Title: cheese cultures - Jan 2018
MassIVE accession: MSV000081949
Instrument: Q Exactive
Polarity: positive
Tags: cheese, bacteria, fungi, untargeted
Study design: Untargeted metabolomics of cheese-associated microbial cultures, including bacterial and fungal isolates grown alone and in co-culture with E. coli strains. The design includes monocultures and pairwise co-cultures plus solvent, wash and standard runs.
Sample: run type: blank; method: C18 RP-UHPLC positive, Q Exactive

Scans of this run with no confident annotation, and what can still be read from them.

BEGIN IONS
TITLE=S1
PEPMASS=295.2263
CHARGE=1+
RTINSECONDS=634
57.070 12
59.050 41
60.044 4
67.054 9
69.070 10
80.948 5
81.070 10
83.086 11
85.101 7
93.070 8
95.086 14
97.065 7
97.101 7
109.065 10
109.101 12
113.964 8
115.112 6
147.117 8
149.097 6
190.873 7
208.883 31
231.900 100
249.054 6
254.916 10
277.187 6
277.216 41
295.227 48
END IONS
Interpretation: Precursor loses H2O to 277.216. Fragments with one fitting formula: 147.117 C11H15+, 115.112 C7H15O+, 109.101 C8H13+, 109.065 C7H9O+, 97.101 C7H13+, 97.065 C6H9O+, 95.086 C7H11+, 93.070 C7H9+, 85.101 C6H13+, 83.086 C6H11+, 81.070 C6H9+, 69.070 C5H9+, 67.054 C5H7+, 59.050 C3H7O+, 57.070 C4H9+. No formula scored well. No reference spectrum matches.

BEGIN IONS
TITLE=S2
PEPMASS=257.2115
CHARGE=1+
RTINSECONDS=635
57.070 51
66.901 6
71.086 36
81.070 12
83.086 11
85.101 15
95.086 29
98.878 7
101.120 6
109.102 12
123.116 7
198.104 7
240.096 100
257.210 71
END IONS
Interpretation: Likely formula C15H28O3 ([M+H]+, ion C15H29O3+).
Peak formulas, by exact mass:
- m/z 57.070 C4H9+
- m/z 71.086 C5H11+
- m/z 81.070 C6H9+
- m/z 83.086 C6H11+
- m/z 85.101 C6H13+
- m/z 95.086 C7H11+
- m/z 109.102 C8H13+
- m/z 123.116 C9H15+
- m/z 257.210 precursor

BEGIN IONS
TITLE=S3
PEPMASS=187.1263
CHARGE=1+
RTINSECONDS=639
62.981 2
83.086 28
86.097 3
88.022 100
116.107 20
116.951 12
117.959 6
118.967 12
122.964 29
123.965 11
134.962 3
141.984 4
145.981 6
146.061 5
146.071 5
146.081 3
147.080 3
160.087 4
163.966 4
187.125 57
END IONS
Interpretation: Fragments with one fitting formula: 83.086 C6H11+. No formula scored well. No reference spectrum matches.

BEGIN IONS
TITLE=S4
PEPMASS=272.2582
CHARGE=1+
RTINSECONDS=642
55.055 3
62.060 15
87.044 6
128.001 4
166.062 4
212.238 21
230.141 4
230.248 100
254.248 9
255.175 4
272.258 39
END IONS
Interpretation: [M+H]+ of C16H33NO2; a weak lead is N-dodecyl-N-(2-hydroxyethyl)acetamide, CCCCCCCCCCCCN(CCO)C(C)=O or something close to it.
Chance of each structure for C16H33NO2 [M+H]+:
- N-dodecyl-N-(2-hydroxyethyl)acetamide, CCCCCCCCCCCCN(CCO)C(C)=O: 0.39
- something else: 0.61
Peak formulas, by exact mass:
- m/z 62.060 C2H8NO+
- m/z 87.044 C4H7O2+
- m/z 212.238 C14H30N+ (loss of C2H4O2)
- m/z 230.248 C14H32NO+ (loss of C2H2O)
- m/z 254.248 C16H32NO+ (loss of H2O)
- m/z 272.258 precursor

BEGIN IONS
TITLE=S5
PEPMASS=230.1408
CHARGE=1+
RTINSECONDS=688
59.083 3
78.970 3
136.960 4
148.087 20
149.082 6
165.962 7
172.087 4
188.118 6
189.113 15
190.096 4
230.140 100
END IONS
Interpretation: Tentative composition C12H16N5+. The call may need more than this one scan.
Peak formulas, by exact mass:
- m/z 148.087 C8H10N3+ (loss of C4H6N2)
- m/z 149.082 C7H9N4+ (loss of C5H7N)
- m/z 172.087 C10H10N3+ (loss of C2H6N2)
- m/z 188.118 C11H14N3+ (loss of CH2N2)
- m/z 189.113 C10H13N4+ (loss of C2H3N)
- m/z 230.140 precursor

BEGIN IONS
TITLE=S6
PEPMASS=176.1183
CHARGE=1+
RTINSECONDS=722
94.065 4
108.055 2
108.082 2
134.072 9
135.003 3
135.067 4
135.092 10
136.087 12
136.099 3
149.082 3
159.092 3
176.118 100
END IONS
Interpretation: Ion formula C10H14N3+; adduct and structure open. This scan alone may not settle the call.
Peak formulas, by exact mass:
- m/z 94.065 C6H8N+ (loss of C4H6N2)
- m/z 108.055 C5H6N3+ (loss of C5H8)
- m/z 108.082 C7H10N+ (loss of C3H4N2)
- m/z 134.072 C7H8N3+ (loss of C3H6)
- m/z 135.092 C8H11N2+ (loss of C2H3N)
- m/z 136.087 C7H10N3+ (loss of C3H4)
- m/z 136.099 C8H12N2+•
- m/z 159.092 C10H11N2+ (loss of NH3)
- m/z 176.118 precursor

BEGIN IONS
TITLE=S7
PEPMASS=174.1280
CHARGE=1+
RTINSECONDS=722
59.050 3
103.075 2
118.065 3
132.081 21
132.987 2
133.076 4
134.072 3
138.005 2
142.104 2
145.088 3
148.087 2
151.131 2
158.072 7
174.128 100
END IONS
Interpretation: Likely formula C12H15N ([M+H]+, ion C12H16N+).
Chance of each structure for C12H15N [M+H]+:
- 2,2,4-Trimethyl-1,2-dihydroquinoline, CC1=CC(C)(C)Nc2ccccc21: 0.29
- something else: 0.71
Peak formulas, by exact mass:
- m/z 118.065 C8H8N+ (loss of C4H8)
- m/z 132.081 C9H10N+ (loss of C3H6)
- m/z 145.088 C10H11N+•
- m/z 174.128 precursor

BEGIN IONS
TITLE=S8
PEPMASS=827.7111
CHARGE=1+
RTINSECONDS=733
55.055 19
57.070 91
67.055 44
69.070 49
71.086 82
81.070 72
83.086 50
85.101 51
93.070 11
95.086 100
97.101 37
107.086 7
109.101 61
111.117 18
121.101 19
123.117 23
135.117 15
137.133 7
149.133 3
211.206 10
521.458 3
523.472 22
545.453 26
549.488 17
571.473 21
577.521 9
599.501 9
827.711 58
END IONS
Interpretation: Likely formula C51H96O6 ([M+Na]+, ion C51H96NaO6+).
Peak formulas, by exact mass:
- m/z 55.055 C4H7+
- m/z 57.070 C4H9+
- m/z 67.055 C5H7+
- m/z 69.070 C5H9+
- m/z 71.086 C5H11+
- m/z 81.070 C6H9+
- m/z 83.086 C6H11+
- m/z 85.101 C6H13+
- m/z 93.070 C7H9+
- m/z 95.086 C7H11+
- m/z 97.101 C7H13+
- m/z 107.086 C8H11+
- m/z 109.101 C8H13+
- m/z 111.117 C8H15+
- m/z 121.101 C9H13+
- m/z 123.117 C9H15+
- m/z 135.117 C10H15+
- m/z 137.133 C10H17+
- m/z 211.206 C14H27O+
- m/z 523.472 C33H63O4+
- m/z 545.453 C33H62NaO4+
- m/z 549.488 C35H65O4+
- m/z 577.521 C37H69O4+
- m/z 599.501 C37H68NaO4+
- m/z 827.711 precursor

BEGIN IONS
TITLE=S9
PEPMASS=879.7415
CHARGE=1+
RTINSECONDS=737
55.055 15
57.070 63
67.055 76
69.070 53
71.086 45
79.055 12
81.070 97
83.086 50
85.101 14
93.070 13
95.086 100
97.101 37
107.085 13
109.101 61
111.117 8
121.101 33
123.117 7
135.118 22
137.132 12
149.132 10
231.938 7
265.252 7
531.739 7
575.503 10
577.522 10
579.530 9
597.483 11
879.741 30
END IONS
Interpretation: Likely formula C55H100O6 ([M+Na]+, ion C55H100NaO6+).
Peak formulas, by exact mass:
- m/z 55.055 C4H7+
- m/z 57.070 C4H9+
- m/z 67.055 C5H7+
- m/z 69.070 C5H9+
- m/z 71.086 C5H11+
- m/z 79.055 C6H7+
- m/z 81.070 C6H9+
- m/z 83.086 C6H11+
- m/z 85.101 C6H13+
- m/z 93.070 C7H9+
- m/z 95.086 C7H11+
- m/z 97.101 C7H13+
- m/z 107.085 C8H11+
- m/z 109.101 C8H13+
- m/z 111.117 C8H15+
- m/z 121.101 C9H13+
- m/z 123.117 C9H15+
- m/z 135.118 C10H15+
- m/z 137.132 C10H17+
- m/z 149.132 C11H17+
- m/z 265.252 C18H33O+
- m/z 577.522 C37H69O4+
- m/z 879.741 precursor

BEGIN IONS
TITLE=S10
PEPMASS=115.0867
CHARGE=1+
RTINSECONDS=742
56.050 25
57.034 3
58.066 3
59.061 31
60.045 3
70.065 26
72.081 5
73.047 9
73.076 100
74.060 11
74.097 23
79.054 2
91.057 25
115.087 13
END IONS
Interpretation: Likely formula C5H10N2O ([M+H]+, ion C5H11N2O+).
Chance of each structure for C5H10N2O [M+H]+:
- N-(1-aminopropylidene)acetamide, CCC(N)=NC(C)=O: 0.06
- N-ethanimidoyl-N-methylacetamide, CC(=N)N(C)C(C)=O: 0.05
- something else: 0.89
Peak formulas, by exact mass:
- m/z 56.050 C3H6N+ (loss of C2H5NO)
- m/z 59.061 C2H7N2+ (loss of C3H4O)
- m/z 70.065 C4H8N+ (loss of CH3NO)
- m/z 72.081 C4H10N+ (loss of HNCO)
- m/z 73.076 C3H9N2+ (loss of C2H2O)
- m/z 74.060 C3H8NO+ (loss of C2H3N)
- m/z 115.087 precursor

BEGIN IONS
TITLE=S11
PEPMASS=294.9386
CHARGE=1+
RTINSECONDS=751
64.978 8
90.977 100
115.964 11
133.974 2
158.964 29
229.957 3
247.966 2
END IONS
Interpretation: Reads as inorganic or metal-containing ion.

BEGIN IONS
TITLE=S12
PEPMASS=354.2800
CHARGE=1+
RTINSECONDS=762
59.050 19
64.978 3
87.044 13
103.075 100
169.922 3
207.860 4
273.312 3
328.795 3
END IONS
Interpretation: Fragments with one fitting formula: 103.075 C5H11O2+, 87.044 C4H7O2+, 59.050 C3H7O+. No formula scored well. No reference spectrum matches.

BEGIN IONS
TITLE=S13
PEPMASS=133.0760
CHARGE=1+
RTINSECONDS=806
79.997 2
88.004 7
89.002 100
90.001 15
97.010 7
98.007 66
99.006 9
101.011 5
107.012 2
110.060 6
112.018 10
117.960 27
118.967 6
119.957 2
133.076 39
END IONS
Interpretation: Tentative composition C8H9N2+. May be an in-source fragment. Some main peaks are unassigned, so the spectrum may be mixed.

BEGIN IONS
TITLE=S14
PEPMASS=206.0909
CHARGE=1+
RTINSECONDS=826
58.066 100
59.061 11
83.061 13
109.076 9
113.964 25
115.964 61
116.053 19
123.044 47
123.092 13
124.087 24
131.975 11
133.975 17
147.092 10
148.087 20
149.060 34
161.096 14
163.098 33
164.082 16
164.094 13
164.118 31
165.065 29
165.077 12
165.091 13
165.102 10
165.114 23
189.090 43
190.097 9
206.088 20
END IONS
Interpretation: Fragments with one fitting formula: 148.087 C8H10N3+, 147.092 C9H11N2+, 124.087 C6H10N3+, 123.092 C7H11N2+, 123.044 C7H7O2+, 109.076 C6H9N2+, 83.061 C4H7N2+, 59.061 C2H7N2+, 58.066 C3H8N+. No formula scored well. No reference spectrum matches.

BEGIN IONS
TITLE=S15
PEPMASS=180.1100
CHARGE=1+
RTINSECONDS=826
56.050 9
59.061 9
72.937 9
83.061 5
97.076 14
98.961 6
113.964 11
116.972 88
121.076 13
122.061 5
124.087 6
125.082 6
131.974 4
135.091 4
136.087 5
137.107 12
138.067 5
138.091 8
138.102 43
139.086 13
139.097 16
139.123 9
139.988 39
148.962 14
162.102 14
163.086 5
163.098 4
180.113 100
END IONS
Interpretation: Fragments with one fitting formula: 139.097 C6H11N4+, 138.102 C7H12N3+, 136.087 C7H10N3+, 124.087 C6H10N3+, 97.076 C5H9N2+, 83.061 C4H7N2+, 59.061 C2H7N2+, 56.050 C3H6N+. No formula scored well. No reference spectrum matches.

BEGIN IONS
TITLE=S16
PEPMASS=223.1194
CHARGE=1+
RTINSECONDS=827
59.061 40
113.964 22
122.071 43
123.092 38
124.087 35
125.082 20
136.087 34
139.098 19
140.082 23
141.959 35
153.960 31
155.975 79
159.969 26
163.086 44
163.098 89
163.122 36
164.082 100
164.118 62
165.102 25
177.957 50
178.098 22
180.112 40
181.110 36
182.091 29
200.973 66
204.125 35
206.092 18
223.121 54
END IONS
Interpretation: Precursor loses NH3 to 206.092, CH3NO to 178.098, C2H4O2 to 163.098. Fragments with one fitting formula: 165.102 C9H13N2O+, 164.118 C9H14N3+, 163.098 C8H11N4+, 140.082 C6H10N3O+, 139.098 C6H11N4+, 136.087 C7H10N3+, 125.082 C5H9N4+, 124.087 C6H10N3+, 123.092 C7H11N2+, 122.071 C6H8N3+, 59.061 C2H7N2+. No formula scored well. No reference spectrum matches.

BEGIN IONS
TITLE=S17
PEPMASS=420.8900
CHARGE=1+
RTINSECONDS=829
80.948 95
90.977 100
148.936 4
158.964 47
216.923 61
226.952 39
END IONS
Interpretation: Reads as inorganic or metal-containing ion.

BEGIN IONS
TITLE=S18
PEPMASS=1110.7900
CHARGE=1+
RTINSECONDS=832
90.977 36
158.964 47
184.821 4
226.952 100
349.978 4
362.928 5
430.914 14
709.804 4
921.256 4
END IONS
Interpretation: Reads as salt cluster ion (C16H12O28F6Na15+).

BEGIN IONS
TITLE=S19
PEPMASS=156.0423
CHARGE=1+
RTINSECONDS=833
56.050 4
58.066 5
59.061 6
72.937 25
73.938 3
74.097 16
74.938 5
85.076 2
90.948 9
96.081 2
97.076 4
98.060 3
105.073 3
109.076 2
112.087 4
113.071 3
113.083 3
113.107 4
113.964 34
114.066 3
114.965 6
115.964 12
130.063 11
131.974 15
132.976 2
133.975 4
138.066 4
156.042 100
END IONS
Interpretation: Precursor loses H3PO4 to 58.066. Fragments with one fitting formula: 59.061 C2H7N2+, 58.066 C3H8N+, 56.050 C3H6N+. No formula scored well. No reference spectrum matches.
